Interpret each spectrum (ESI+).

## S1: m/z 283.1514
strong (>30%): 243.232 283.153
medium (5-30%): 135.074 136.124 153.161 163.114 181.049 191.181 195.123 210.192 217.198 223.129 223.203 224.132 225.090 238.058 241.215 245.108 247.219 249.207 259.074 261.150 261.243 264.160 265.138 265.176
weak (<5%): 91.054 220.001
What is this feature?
Ion formula probably C15H23O5+. This scan alone may not settle the call. Much of the strong signal is not assigned to this ion. Retention 192 s.

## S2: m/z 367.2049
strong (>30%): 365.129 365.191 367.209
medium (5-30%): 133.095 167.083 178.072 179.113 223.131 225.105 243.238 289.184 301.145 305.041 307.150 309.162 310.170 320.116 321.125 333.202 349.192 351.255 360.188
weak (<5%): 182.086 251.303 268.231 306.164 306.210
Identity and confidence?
Ion formula probably C16H27N6O4+. This scan alone may not settle the call. Retention 192 s.

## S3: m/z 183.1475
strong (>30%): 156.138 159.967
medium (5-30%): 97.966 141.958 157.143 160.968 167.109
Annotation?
Likely formula C10H18N2O ([M+H]+, ion C10H19N2O+). Much of the strong signal is not assigned to this ion. Retention 193 s.

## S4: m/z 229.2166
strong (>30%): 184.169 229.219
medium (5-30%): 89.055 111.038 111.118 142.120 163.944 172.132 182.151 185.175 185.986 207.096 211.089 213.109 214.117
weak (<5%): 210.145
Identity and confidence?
Ion formula probably C14H29O2+. This scan alone may not settle the call. Much of the strong signal is not assigned to this ion. Retention 194 s.

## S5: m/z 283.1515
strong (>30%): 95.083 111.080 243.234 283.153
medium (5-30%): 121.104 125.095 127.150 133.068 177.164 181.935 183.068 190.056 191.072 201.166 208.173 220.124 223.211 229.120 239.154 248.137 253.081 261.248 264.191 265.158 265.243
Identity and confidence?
Ion formula probably C15H23O5+. This scan alone may not settle the call. Much of the strong signal is not assigned to this ion. Retention 194 s.

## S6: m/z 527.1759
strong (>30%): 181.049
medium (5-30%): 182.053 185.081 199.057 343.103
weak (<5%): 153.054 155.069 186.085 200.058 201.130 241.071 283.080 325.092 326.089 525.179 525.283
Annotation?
Tentatively COc1cc(C(=O)OCC2OC(Oc3cc(OC)c(OC)c(OC)c3)C(O)C(O)C2O)cc(OC)c1O or a related isomer (C24H30O13, [M+H]+). Retention 195 s.
Peaks: 181.049 C9H9O4+ | 185.081 C9H13O4+ | 325.092 C15H17O8+ | 343.103 C15H19O9+
Ranked candidates for C24H30O13 [M+H]+: COc1cc(C(=O)OCC2OC(Oc3cc(OC)c(OC)c(OC)c3)C(O)C(O)C2O)cc(OC)c1O 0.12 | COc1cc(OC)c(OC2OC(COC(=O)c3cc(OC)c(O)c(OC)c3)C(O)C(O)C2O)c(OC)c1 (in silico) 0.04 | not listed 0.84

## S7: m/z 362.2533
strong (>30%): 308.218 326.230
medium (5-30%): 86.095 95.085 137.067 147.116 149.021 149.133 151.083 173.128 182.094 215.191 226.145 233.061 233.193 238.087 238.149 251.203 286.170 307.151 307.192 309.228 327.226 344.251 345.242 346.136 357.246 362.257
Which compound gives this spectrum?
Likely formula C18H35NO6 ([M+H]+, ion C18H36NO6+). Class: Carboxylic acids and derivatives. This scan alone may not settle the call. Retention 196 s.
Peaks: 86.095 C5H12N+ | 95.085 C7H11+ | 147.116 C11H15+ | 149.133 C11H17+ | 309.228 C15H33O6+ loss of C3H3N | 326.230 C18H32NO4+ loss of 2 H2O | 362.257 precursor
Ranked candidates for C18H35NO6 [M+H]+: O=C(O)CNC(=O)CCCCCCCC(O)C(O)CCCCCCO (in silico) 0.17 | not listed 0.83

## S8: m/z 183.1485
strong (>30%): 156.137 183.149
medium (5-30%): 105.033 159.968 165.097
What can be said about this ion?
Ion formula probably C10H19N2O+. Retention 196 s.
Peaks: 156.137 C9H18NO+ loss of HCN | 183.149 precursor

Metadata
Species: Homo sapiens
MS platform: maXis
Preparation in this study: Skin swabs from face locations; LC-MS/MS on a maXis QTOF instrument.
Sample: material: facial skin swab; treatment: Colgate facial cleanser; time: day 14, 84 hours after use
Project: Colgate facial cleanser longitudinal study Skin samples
Keywords: Facial cleanser, skin, temporal
MassIVE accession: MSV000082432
